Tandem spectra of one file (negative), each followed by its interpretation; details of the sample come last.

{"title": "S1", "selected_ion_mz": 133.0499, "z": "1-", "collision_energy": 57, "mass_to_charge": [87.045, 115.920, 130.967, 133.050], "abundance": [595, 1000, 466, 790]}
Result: Best ion formula, uncertain: C5H9O4-. Observed at 67 s.

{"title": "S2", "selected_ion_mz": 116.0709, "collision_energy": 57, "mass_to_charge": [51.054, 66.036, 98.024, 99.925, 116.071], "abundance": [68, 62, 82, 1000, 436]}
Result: Best ion formula, uncertain: C5H10NO2-. Possibly formed in the source. The spectrum may be mixed. Observed at 73 s.

{"title": "S3", "selected_ion_mz": 130.0502, "collision_energy": 57, "mass_to_charge": [58.999, 88.039, 130.050], "abundance": [96, 1000, 113], "assignment": ["", "C3H6NO2- (C2H2O lost)", "C5H8NO3- precursor"]}
Result: Composition C5H8NO3-; not identified further. This scan alone may not settle the call. Confidence 0.98. The spectrum may be mixed. Observed at 72 s.
Chance of each structure for C5H9NO3 [M-H]-: N-acetylalanine, CC(=O)NC(C)C(=O)O (0.20) | N-Acetyl-beta-alanine, CC(=O)NCCC(=O)O (0.07) | not listed (0.73)

{"title": "S4", "selected_ion_mz": 147.0656, "z": "1-", "collision_energy": 57, "mass_to_charge": [57.034, 59.013, 71.049, 85.029, 87.924, 101.023, 102.948, 103.039, 123.945, 147.066], "abundance": [147, 161, 353, 904, 172, 329, 352, 318, 118, 1000], "assignment": ["C3H5O- (C3H6O3 lost)", "C2H3O2- (C4H8O2 lost)", "C4H7O- (C2H4O3 lost)", "C4H5O2- (C2H6O2 lost)", "", "C4H5O3- (C2H6O lost)", "", "C4H7O3- (C2H4O lost)", "", "C6H11O4- precursor"]}
Result: Best ion formula, uncertain: C6H11O4-. Confidence 0.88. Observed at 73 s.

{"title": "S5", "selected_ion_mz": 328.1880, "z": "1-", "collision_energy": 57, "mass_to_charge": [116.071, 129.103, 154.826, 203.089, 242.188, 258.177, 328.188], "abundance": [332, 471, 63, 72, 66, 77, 1000], "assignment": ["C5H10NO2-", "C6H13N2O-", "", "", "", "", "C15H26N3O5- precursor"]}
Result: Composition C15H26N3O5-; not identified further. This scan alone may not settle the call. Confidence 0.92. Observed at 69 s.

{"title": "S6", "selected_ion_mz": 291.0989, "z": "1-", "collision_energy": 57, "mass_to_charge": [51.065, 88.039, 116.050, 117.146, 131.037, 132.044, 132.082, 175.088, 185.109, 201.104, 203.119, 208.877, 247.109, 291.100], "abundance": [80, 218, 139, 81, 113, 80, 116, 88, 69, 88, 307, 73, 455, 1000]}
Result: Neutral losses: CO2 to 247.109. No confident formula. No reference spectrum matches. Observed at 69 s.

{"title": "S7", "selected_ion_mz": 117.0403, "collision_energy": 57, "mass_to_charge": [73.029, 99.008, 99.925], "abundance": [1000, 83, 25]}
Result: Likely multiply charged ion. Another ion of the same compound would help confirm this. Confidence 0.90. The spectrum may be mixed. Observed at 65 s.

{"title": "S8", "selected_ion_mz": 117.0185, "z": "1-", "collision_energy": 57, "mass_to_charge": [73.029, 99.008, 99.925, 117.019], "abundance": [1000, 97, 14, 214], "assignment": ["C3H5O2- (CO2 lost)", "C4H3O3- (H2O lost)", "", "C4H5O4- precursor"]}
Result: [M-H]- of C4H6O4, probably Succinic acid, O=C(O)CCC(=O)O. Confidence 0.72. Observed at 64 s.
Chance of each structure for C4H6O4 [M-H]-: Succinic acid, O=C(O)CCC(=O)O (0.72) | not listed (0.28)

{"title": "S9", "selected_ion_mz": 207.0773, "collision_energy": 57, "mass_to_charge": [70.073, 72.008, 79.956, 80.964, 82.979, 147.045, 164.071], "abundance": [56, 59, 121, 636, 53, 361, 1000], "assignment": ["", "C2H2NO2-", "", "", "", "C9H7O2- from *C(Cc1ccccc1)C(=O)O", "C9H10NO2- (HNCO lost)"]}
Result: [M-H]- of C10H12N2O3, probably N-carbamoylphenylalanine, NC(=O)NC(Cc1ccccc1)C(=O)O. Likely class: Carboxylic acids and derivatives. Confidence 0.75. Observed at 70 s.
Chance of each structure for C10H12N2O3 [M-H]-: N-carbamoylphenylalanine, NC(=O)NC(Cc1ccccc1)C(=O)O (0.75) | not listed (0.25)

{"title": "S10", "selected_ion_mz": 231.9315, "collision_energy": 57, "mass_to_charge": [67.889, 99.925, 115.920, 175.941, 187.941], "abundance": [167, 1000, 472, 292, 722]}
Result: Likely inorganic or metal-containing ion. Confidence 0.65. Observed at 71 s.

{"title": "S11", "selected_ion_mz": 340.1881, "z": "1-", "collision_energy": 57, "mass_to_charge": [96.909, 106.069, 109.881, 116.071, 130.086, 134.024, 185.166, 223.107, 340.187], "abundance": [98, 69, 69, 289, 339, 70, 94, 131, 1000], "assignment": ["", "", "", "C5H10NO2-", "C6H12NO2-", "C7H4NO2-", "C10H21N2O-", "C11H15N2O3-", "C16H26N3O5- precursor"]}
Result: C16H26N3O5-; most likely C16H27N3O5 as [M-H]-. No structure assigned. Confidence 0.90. Observed at 65 s.
Chance of each structure for C16H27N3O5 [M-H]-: CCC(C)C(NC(=O)C1CCC(=O)N1)C(=O)NC(C(=O)O)C(C)C (in silico) (0.13) | CC(C)CC(NC(=O)C1CCC(=O)N1)C(=O)NC(C(=O)O)C(C)C (in silico) (0.04) | not listed (0.83)

{"title": "S12", "selected_ion_mz": 130.0866, "z": "1-", "collision_energy": 57, "mass_to_charge": [84.011, 88.039, 130.087], "abundance": [51, 541, 1000], "assignment": ["", "C3H6NO2- (C3H6 lost)", "C6H12NO2- precursor"]}
Result: C6H12NO2-; most likely C6H13NO2 as [M-H]-. No structure assigned. Likely class: Carboxylic acids and derivatives. This scan alone may not settle the call. Confidence 0.92. Observed at 72 s.
Chance of each structure for C6H13NO2 [M-H]-: 2-(propan-2-ylamino)propanoic acid, CC(C)NC(C)C(=O)O (0.38) | 2-(propylamino)propanoic acid, CCCNC(C)C(=O)O (0.04) | not listed (0.58)

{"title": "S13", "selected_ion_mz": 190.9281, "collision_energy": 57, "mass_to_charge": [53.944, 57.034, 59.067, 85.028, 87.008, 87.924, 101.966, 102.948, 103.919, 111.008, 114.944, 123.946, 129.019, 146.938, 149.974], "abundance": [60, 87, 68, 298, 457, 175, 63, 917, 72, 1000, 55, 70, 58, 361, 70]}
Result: Likely inorganic or metal-containing ion. Confidence 0.80. The spectrum may be mixed. Observed at 69 s.

{"title": "S14", "selected_ion_mz": 420.1144, "z": "1-", "collision_energy": 57, "mass_to_charge": [78.918, 79.104, 104.938, 340.189], "abundance": [1000, 105, 99, 281], "assignment": ["Br-", "", "", "C17H22N7O- (HBr lost)"]}
Result: Best ion formula, uncertain: C17H23BrN7O-. Confidence 0.58. Observed at 73 s.

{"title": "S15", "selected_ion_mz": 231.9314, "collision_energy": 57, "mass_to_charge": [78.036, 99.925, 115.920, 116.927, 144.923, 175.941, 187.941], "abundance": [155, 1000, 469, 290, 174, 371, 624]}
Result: Likely inorganic or metal-containing ion. Confidence 0.80. Observed at 66 s.

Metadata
Acquired on: Thermo Q Exactive HF hybrid Orbitrap
This injection: material: bacterial growth medium; treatment: Venlafaxinehydrochloride; medium: Brain Heart Infusion; dose: 20 µM; run type: medium control; sample source: bacterial growth media
Dataset: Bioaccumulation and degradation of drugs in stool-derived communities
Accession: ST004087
